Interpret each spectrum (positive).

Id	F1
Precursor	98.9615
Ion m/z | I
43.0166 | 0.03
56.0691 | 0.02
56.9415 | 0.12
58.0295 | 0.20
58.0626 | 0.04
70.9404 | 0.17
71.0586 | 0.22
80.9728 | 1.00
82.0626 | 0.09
Likely inorganic or metal-containing ion. Estimated probability 0.80.

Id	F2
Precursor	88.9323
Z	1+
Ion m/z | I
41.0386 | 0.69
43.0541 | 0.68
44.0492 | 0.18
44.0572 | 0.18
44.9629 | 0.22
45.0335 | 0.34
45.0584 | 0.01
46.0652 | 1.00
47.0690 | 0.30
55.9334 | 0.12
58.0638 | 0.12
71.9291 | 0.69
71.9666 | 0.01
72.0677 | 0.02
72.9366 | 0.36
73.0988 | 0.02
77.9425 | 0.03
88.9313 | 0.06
Probably not a sample metabolite as such: iron adduct ion, FeHO2+. Estimated probability 0.97.

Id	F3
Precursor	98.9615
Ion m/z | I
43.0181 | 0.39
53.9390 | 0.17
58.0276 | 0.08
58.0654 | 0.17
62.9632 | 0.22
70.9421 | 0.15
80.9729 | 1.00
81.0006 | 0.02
Likely inorganic or metal-containing ion. Estimated probability 0.80.

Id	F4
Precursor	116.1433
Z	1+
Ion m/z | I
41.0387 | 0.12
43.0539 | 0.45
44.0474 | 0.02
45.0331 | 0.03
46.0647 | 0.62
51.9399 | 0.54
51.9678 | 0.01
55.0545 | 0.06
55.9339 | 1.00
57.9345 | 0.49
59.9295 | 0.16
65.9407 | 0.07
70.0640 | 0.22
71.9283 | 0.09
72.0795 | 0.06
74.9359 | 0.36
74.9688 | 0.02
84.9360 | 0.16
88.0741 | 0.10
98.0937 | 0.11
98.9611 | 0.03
C7H18N+; most likely C7H17N as [M+H]+. No structure assigned. Much of the strong signal is not assigned to this ion.

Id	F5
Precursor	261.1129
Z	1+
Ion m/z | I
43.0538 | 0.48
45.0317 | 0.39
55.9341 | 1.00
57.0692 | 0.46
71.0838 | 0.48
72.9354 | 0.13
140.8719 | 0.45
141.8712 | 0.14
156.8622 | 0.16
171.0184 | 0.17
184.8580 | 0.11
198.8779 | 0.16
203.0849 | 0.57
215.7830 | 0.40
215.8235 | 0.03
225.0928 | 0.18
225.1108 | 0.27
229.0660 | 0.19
Fragments with one fitting formula: 57.0692 C4H9+, 43.0538 C3H7+.

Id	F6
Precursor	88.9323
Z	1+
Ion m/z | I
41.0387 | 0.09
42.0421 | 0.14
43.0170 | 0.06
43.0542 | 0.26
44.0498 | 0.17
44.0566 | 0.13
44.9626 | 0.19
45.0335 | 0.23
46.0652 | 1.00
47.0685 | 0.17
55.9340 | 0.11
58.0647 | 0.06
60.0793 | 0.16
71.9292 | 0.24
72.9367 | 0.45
Probably not a sample metabolite as such: iron adduct ion, FeHO2+. Estimated probability 0.97.

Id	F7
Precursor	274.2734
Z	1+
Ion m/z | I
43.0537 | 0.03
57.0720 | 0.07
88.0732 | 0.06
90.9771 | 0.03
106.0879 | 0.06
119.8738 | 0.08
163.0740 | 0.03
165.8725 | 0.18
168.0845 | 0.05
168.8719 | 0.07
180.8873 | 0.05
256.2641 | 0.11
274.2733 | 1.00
The ion is C16H36NO2+.

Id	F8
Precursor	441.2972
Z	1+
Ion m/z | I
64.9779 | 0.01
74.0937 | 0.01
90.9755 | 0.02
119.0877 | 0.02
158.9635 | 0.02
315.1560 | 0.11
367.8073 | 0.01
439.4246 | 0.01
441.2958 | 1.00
[M+Na]+ of C26H42O4; a weak lead is Diisononyl phthalate, CC(C)CCCCCCOC(=O)c1ccccc1C(=O)OCCCCCCC(C)C or something close to it. Class: Benzene and substituted derivatives. Estimated probability 0.70.
Peak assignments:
- 315.1560 = C17H24NaO4+
- 441.2958 = C26H42NaO4+ (precursor)
Chance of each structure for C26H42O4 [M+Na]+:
- 70% Diisononyl phthalate, CC(C)CCCCCCOC(=O)c1ccccc1C(=O)OCCCCCCC(C)C
- 7% Bis(3,5,5-trimethylhexyl) phthalate, CC(CCOC(=O)c1ccccc1C(=O)OCCC(C)CC(C)(C)C)CC(C)(C)C
- 5% Dinonyl phthalate, CCCCCCCCCOC(=O)c1ccccc1C(=O)OCCCCCCCCC
- 3% bis(2,4-dimethylheptyl) benzene-1,2-dicarboxylate, CCCC(C)CC(C)COC(=O)c1ccccc1C(=O)OCC(C)CC(C)CCC
- 15% not listed

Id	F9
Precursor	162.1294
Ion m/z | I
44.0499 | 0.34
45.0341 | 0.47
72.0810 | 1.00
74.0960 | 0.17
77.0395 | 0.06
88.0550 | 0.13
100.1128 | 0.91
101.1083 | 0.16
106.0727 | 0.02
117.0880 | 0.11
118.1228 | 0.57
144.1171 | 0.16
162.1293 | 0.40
Fragments with one fitting formula: 74.0960 C4H12N+, 72.0810 C4H10N+, 44.0499 C2H6N+.

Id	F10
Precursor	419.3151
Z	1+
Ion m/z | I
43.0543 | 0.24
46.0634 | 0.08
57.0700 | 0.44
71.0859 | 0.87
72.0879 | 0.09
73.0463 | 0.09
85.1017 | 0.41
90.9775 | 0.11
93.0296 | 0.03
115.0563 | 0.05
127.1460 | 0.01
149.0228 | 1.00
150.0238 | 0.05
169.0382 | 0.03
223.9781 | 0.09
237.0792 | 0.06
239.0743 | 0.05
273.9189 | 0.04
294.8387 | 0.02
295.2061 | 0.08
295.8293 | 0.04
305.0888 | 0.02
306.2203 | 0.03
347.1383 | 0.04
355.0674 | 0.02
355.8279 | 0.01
Tentative formulas, best first: C26H43O4+ 0.83. Top candidate: [M+H]+ of C26H42O4. Under C26H43O4+: fragments: 149.0228 C8H5O3+, 85.1017 C6H13+, 71.0859 C5H11+, 57.0700 C4H9+, 43.0543 C3H7+. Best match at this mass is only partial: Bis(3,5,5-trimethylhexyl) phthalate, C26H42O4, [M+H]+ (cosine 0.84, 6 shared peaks).

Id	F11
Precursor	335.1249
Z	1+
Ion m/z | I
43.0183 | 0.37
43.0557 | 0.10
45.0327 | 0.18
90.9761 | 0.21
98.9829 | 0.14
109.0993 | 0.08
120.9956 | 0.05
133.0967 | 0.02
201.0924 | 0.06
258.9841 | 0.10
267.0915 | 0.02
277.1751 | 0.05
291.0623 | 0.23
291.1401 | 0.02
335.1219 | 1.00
Fragments with one fitting formula: 133.0967 C5H13N2O2+, 45.0327 C2H5O+, 43.0183 C2H3O+.

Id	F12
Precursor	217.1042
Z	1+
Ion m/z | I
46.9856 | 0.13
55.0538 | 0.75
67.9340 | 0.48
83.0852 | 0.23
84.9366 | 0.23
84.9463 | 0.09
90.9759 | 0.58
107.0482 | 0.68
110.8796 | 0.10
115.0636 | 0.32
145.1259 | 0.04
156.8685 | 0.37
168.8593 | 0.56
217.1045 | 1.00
Fragments with one fitting formula: 55.0538 C4H7+.

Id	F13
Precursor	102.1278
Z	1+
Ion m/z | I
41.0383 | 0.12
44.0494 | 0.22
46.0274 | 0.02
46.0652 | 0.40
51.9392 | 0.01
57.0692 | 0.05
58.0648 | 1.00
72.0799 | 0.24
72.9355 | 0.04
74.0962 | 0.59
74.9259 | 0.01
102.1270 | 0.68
Likely Triethylamine, CCN(CC)CC (C6H15N, [M+H]+). Class: Organonitrogen compounds. Estimated probability 0.80.
Peak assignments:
- 41.0383 = C3H5+ loss of C3H11N
- 44.0494 = C2H6N+ loss of C4H10
- 46.0652 = C2H8N+ loss of C4H8
- 57.0692 = C4H9+ loss of C2H7N
- 58.0648 = C3H8N+ loss of C3H8
- 72.0799 = C4H10N+ loss of C2H6
- 74.0962 = C4H12N+ loss of C2H4
- 102.1270 = C6H16N+ (precursor)
Chance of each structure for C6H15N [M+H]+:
- 80% Triethylamine, CCN(CC)CC
- 20% not listed

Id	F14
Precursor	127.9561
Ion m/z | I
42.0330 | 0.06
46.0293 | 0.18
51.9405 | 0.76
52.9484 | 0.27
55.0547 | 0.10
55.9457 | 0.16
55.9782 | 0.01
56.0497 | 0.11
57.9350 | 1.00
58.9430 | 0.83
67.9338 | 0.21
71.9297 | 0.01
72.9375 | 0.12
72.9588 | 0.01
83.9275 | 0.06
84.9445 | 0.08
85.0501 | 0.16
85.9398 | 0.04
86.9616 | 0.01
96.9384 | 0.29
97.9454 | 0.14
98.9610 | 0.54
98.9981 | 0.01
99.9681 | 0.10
Likely inorganic or metal-containing ion. Estimated probability 0.80.

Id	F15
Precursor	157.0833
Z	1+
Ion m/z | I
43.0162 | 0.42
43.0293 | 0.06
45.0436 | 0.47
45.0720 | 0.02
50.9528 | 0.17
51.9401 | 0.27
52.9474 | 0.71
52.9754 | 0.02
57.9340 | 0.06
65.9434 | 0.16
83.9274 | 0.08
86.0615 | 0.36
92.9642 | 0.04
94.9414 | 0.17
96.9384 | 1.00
Likely inorganic or metal-containing ion. Estimated probability 0.80.

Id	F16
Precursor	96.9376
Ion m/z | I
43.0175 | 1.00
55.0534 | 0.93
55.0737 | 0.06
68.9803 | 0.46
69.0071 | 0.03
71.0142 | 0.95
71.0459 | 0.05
No confident match or formula.

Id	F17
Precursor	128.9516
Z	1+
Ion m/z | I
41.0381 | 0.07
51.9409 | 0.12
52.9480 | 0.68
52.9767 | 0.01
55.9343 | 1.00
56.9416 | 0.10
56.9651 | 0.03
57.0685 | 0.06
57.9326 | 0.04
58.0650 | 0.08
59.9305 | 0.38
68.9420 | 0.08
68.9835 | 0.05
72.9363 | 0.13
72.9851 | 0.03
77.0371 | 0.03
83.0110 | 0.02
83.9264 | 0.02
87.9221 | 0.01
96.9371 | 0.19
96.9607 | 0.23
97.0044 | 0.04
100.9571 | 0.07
Likely inorganic or metal-containing ion. Estimated probability 0.80.

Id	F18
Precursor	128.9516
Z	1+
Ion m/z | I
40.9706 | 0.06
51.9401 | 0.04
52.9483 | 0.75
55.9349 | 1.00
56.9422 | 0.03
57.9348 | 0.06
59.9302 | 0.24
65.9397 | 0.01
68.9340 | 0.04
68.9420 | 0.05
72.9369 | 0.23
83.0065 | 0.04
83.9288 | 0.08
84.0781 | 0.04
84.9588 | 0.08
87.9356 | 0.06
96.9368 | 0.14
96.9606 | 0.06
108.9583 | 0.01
Likely inorganic or metal-containing ion. Estimated probability 0.80.

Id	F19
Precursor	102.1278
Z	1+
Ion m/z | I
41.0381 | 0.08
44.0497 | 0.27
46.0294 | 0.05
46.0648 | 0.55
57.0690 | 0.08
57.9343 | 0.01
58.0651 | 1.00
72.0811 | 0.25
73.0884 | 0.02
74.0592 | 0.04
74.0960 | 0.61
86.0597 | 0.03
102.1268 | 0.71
Likely Triethylamine, CCN(CC)CC (C6H15N, [M+H]+). Class: Organonitrogen compounds. Estimated probability 0.80.
Peak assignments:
- 41.0381 = C3H5+ loss of C3H11N
- 44.0497 = C2H6N+ loss of C4H10
- 46.0648 = C2H8N+ loss of C4H8
- 57.0690 = C4H9+ loss of C2H7N
- 58.0651 = C3H8N+ loss of C3H8
- 72.0811 = C4H10N+ loss of C2H6
- 74.0960 = C4H12N+ loss of C2H4
- 102.1268 = C6H16N+ (precursor)
Chance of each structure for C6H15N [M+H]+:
- 80% Triethylamine, CCN(CC)CC
- 20% not listed

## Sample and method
Organism: Homo sapiens
Instrument: 6545 Q-TOF LC/MS
Study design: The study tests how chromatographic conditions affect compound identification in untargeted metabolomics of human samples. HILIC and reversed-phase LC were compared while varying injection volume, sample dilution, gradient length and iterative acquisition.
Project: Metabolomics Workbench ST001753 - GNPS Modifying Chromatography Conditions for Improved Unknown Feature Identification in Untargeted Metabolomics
